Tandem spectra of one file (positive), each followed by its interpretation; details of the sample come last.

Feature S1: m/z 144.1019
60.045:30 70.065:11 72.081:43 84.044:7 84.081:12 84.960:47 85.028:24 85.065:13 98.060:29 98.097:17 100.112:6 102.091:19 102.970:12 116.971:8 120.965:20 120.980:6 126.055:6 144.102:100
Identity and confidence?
The ion is C7H14NO2+. Estimated probability 0.99. Retention 9.1 min.
Annotated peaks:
144.102 = C7H14NO2+ precursor
102.091 = C5H12NO+ loss of C2H2O
100.112 = C6H14N+ loss of CO2
98.097 = C6H12N+ loss of CH2O2
98.060 = C5H8NO+ loss of C2H6O
85.065 = C5H9O+ loss of C2H5NO
85.028 = C4H5O2+ loss of C3H9N
84.081 = C5H10N+ loss of C2H4O2
84.044 = C4H6NO+ loss of C3H8O
72.081 = C4H10N+ loss of C3H4O2
70.065 = C4H8N+ loss of C3H6O2
60.045 = C2H6NO+ loss of C5H8O

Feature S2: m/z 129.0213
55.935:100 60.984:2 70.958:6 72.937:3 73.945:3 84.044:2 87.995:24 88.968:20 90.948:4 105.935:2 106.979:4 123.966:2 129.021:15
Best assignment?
Reads as inorganic or metal-containing ion. Estimated probability 0.80. Retention 9.0 min.

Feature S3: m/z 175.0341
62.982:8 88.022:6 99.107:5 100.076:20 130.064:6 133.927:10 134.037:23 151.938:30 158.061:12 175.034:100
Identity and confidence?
Reads as inorganic or metal-containing ion. This scan alone may not settle the call. Estimated probability 0.78. Retention 9.1 min.

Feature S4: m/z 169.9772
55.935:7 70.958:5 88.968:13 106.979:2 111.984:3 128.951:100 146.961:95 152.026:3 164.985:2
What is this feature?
Reads as inorganic or metal-containing ion. Estimated probability 0.80. Retention 9.1 min.

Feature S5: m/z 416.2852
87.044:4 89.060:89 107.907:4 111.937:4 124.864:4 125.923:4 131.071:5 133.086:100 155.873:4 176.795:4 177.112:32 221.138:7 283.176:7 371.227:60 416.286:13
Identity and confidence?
Ion C18H42NO9+, likely [M+NH4]+ of C18H38O9; structure open. Likely class: Organooxygen compounds. Estimated probability 0.83. Retention 9.1 min.
Annotated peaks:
416.286 = C18H42NO9+ precursor
371.227 = C16H35O9+ loss of C2H7N
283.176 = C12H27O7+
221.138 = C10H21O5+
177.112 = C8H17O4+
133.086 = C6H13O3+
131.071 = C6H11O3+
89.060 = C4H9O2+
87.044 = C4H7O2+
Structure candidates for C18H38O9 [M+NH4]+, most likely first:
3,6,9,12,15,18,21,24-octaoxahexacosan-1-ol, CCOCCOCCOCCOCCOCCOCCOCCOCCO 41%
none of these 59%

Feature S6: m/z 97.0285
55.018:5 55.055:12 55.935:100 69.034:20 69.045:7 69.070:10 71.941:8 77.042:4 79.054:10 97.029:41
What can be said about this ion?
Ion formula probably C5H5O2+. Retention 9.1 min.

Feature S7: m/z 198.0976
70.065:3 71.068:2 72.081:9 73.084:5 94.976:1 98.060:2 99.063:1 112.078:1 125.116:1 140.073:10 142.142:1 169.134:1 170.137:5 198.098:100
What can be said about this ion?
No formula scored well. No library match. Retention 9.0 min.

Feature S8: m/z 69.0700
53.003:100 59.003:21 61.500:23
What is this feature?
Ion formula probably C5H9+. This scan alone may not settle the call. Retention 9.0 min.

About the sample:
Organism: Homo sapiens
Material: plasma
Method: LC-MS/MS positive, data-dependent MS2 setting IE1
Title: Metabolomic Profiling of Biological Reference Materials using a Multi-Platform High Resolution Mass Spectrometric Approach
